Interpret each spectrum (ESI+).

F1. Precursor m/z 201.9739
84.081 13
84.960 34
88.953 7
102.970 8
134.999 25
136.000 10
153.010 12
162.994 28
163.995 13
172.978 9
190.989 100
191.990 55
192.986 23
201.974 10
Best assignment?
Probably not a sample metabolite as such: calcium adduct ion, CaC9H5NCl+. Elutes at 13 s.

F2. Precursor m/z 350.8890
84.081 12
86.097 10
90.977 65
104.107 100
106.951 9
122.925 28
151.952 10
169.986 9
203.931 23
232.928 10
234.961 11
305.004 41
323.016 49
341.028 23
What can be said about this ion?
Likely inorganic or metal-containing ion. This scan alone may not settle the call. Elutes at 13 s.

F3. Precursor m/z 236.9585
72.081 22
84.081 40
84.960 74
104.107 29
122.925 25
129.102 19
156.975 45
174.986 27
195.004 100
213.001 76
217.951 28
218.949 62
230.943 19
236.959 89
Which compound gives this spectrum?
Losses from the precursor: H2O to 218.949. Formula: undetermined. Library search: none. Elutes at 13 s.

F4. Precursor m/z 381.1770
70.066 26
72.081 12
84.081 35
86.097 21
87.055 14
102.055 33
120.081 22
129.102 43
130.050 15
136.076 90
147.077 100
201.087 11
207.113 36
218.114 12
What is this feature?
Tentatively Tyr-Ala-Gln, CC(NC(=O)C(N)Cc1ccc(O)cc1)C(=O)NC(CCC(N)=O)C(=O)O or a related isomer (C17H24N4O6, [M+H]+). Elutes at 27 s.
Structure candidates for C17H24N4O6 [M+H]+, most likely first: 0.60 Tyr-Ala-Gln, CC(NC(=O)C(N)Cc1ccc(O)cc1)C(=O)NC(CCC(N)=O)C(=O)O | 0.40 not listed
Peak assignments: 218.114 C8H16N3O4+ | 207.113 C11H15N2O2+ | 201.087 C8H13N2O4+ | 147.077 C5H11N2O3+ | 136.076 C8H10NO+ | 130.050 C5H8NO3+ | 129.102 C6H13N2O+ | 120.081 C8H10N+ | 102.055 C4H8NO2+ | 87.055 C3H7N2O+ | 86.097 C5H12N+ | 84.081 C5H10N+ | 72.081 C4H10N+ | 70.066 C4H8N+

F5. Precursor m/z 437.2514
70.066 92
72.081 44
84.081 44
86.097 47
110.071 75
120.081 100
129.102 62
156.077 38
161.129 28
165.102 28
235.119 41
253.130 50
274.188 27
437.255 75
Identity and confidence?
Fragments with one fitting formula: 161.129 C7H17N2O2+, 156.077 C6H10N3O2+, 129.102 C6H13N2O+, 120.081 C8H10N+, 110.071 C5H8N3+, 86.097 C5H12N+, 84.081 C5H10N+, 72.081 C4H10N+, 70.066 C4H8N+. Candidate ion formulas, none certain: C20H33N6O5+ (score 0.10, explains 100%). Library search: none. Elutes at 29 s.

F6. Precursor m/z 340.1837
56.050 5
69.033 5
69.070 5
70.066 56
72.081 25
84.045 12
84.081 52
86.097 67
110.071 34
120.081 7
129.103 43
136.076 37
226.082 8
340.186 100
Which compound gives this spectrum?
C14H27N3NaO5+; most likely C14H27N3O5 as [M+Na]+. No structure assigned. Another ion of the same compound would help confirm this. Elutes at 37 s.
Peak assignments: 340.186 C14H27N3NaO5+ precursor | 136.076 C8H10NO+ | 129.103 C6H13N2O+ | 120.081 C8H10N+ | 110.071 C5H8N3+ | 86.097 C5H12N+ | 84.081 C5H10N+ | 84.045 C4H6NO+ | 72.081 C4H10N+ | 70.066 C4H8N+ | 69.070 C5H9+ | 69.033 C4H5O+ | 56.050 C3H6N+

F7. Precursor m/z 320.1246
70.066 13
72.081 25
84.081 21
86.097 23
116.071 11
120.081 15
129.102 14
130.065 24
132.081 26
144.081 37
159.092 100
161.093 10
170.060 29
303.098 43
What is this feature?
Likely Tryptophyl-Aspartate, NC(Cc1c[nH]c2ccccc12)C(=O)NC(CC(=O)O)C(=O)O or a close isomer (C15H17N3O5, [M+H]+). Class: Carboxylic acids and derivatives. Elutes at 39 s.
Structure candidates for C15H17N3O5 [M+H]+, most likely first: 0.72 Tryptophyl-Aspartate, NC(Cc1c[nH]c2ccccc12)C(=O)NC(CC(=O)O)C(=O)O | 0.28 not listed
Peak assignments: 303.098 C15H15N2O5+ (NH3 lost) | 170.060 C11H8NO+ | 161.093 C6H13N2O3+ | 159.092 C10H11N2+ | 144.081 C10H10N+ | 132.081 C9H10N+ | 130.065 C9H8N+ | 129.102 C6H13N2O+ | 120.081 C8H10N+ | 116.071 C5H10NO2+ | 86.097 C5H12N+ | 84.081 C5H10N+ | 72.081 C4H10N+ | 70.066 C4H8N+

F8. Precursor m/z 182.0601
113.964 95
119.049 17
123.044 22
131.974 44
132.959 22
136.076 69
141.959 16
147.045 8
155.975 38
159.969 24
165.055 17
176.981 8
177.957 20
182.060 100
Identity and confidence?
The ion is C12H8NO+. Another ion of the same compound would help confirm this. Some main peaks are unassigned, so the spectrum may be mixed. Elutes at 45 s.

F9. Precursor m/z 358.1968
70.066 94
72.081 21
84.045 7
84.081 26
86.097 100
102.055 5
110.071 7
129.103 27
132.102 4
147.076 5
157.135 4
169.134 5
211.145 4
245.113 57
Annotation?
Ion formula probably C16H28N3O6+. May be an in-source fragment. Elutes at 50 s.
Peak assignments: 245.113 C10H17N2O5+ | 169.134 C9H17N2O+ | 157.135 C8H17N2O+ | 147.076 C5H11N2O3+ | 132.102 C6H14NO2+ | 129.103 C6H13N2O+ | 110.071 C5H8N3+ | 102.055 C4H8NO2+ | 86.097 C5H12N+ | 84.081 C5H10N+ | 84.045 C4H6NO+ | 72.081 C4H10N+ | 70.066 C4H8N+

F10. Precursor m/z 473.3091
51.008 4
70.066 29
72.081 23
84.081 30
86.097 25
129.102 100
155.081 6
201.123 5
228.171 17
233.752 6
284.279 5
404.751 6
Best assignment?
C21H41N6O6+; most likely C21H40N6O6 as [M+H]+. No structure assigned. Elutes at 56 s.
Structure candidates for C21H40N6O6 [M+H]+, most likely first: 0.08 CC(C)CC(N)C(=O)NC(CC(N)=O)C(=O)NC(CCCCN)C(=O)NC(C(=O)O)C(C)C (in silico) | 0.03 CC(C)CC(NC(=O)C(CC(N)=O)NC(=O)C(N)CCCCN)C(=O)NC(C(=O)O)C(C)C (in silico) | 0.89 not listed
Peak assignments: 228.171 C11H22N3O2+ | 201.123 C9H17N2O3+ | 155.081 C7H11N2O2+ | 129.102 C6H13N2O+ | 86.097 C5H12N+ | 84.081 C5H10N+ | 72.081 C4H10N+ | 70.066 C4H8N+

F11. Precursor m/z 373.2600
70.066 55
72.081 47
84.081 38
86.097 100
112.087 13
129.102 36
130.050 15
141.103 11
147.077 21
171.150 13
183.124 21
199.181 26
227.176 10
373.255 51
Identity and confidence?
Candidate ion formulas, none certain: C21H33N4O2+ (score 0.76, explains 87%). Under C21H33N4O2+: fragment formulas: 227.176 C12H23N2O2+, 199.181 C11H23N2O+, 183.124 C8H15N4O+, 171.150 C9H19N2O+, 141.103 C7H13N2O+, 129.102 C6H13N2O+, 112.087 C5H10N3+, 86.097 C5H12N+, 84.081 C5H10N+, 72.081 C4H10N+, 70.066 C4H8N+. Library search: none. Elutes at 62 s.

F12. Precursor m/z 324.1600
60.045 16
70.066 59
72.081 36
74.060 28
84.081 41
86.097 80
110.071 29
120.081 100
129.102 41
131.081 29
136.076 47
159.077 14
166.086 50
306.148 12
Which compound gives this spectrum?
Fragments with one fitting formula: 159.077 C6H11N2O3+, 136.076 C8H10NO+, 131.081 C5H11N2O2+, 129.102 C6H13N2O+, 120.081 C8H10N+, 110.071 C5H8N3+, 86.097 C5H12N+, 84.081 C5H10N+, 74.060 C3H8NO+, 72.081 C4H10N+, 70.066 C4H8N+, 60.045 C2H6NO+. Candidate ion formulas, none certain: C12H26N3O5S+ (score 0.22, explains 95%). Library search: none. Elutes at 66 s.

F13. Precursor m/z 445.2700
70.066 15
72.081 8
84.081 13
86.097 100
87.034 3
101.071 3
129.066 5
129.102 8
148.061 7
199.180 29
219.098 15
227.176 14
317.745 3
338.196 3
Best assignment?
Candidate ion formulas, none certain: C25H37N2O5+ (score 0.80, explains 92%). Under C25H37N2O5+: main product ions: 227.176 C12H23N2O2+, 219.098 C8H15N2O5+, 199.180 C11H23N2O+, 148.061 C5H10NO4+, 129.102 C6H13N2O+, 129.066 C5H9N2O2+, 86.097 C5H12N+, 84.081 C5H10N+, 72.081 C4H10N+, 70.066 C4H8N+. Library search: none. Elutes at 77 s.

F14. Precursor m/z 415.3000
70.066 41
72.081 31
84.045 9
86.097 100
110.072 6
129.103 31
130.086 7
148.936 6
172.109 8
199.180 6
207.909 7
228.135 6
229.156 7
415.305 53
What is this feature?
Fragments with one fitting formula: 130.086 C6H12NO2+, 129.103 C6H13N2O+, 86.097 C5H12N+, 84.045 C4H6NO+, 72.081 C4H10N+, 70.066 C4H8N+. Formula: undetermined. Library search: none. Elutes at 107 s.

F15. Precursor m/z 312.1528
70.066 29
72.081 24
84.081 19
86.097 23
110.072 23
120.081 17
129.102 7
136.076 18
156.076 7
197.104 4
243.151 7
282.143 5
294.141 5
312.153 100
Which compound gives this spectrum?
The ion is C18H22N3S+. This scan alone may not settle the call. Elutes at 111 s.
Peak assignments: 312.153 C18H22N3S+ precursor | 120.081 C8H10N+ | 110.072 C5H8N3+ | 86.097 C5H12N+ | 84.081 C5H10N+ | 72.081 C4H10N+ | 70.066 C4H8N+

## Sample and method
Organism or sample type: Mus musculus
Instrument: Q Exactive
Preparation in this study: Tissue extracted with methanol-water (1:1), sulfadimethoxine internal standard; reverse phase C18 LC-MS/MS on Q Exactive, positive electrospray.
This injection: material: stomach; extract: methanol-water (1:1); method: reverse phase C18, positive ESI, Q Exactive
Dataset: ABX 3D Mouse Plates 1-16
